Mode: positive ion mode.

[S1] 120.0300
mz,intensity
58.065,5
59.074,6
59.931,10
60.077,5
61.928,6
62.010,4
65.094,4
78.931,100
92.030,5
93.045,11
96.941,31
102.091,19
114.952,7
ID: Reads as inorganic or metal-containing ion. This scan alone may not settle the call. Estimated probability 0.78. Eluted at 5.9 min.

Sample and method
Instrument: Q Exactive
Run type: blank
Title: ONR Primary - Rat - fecal
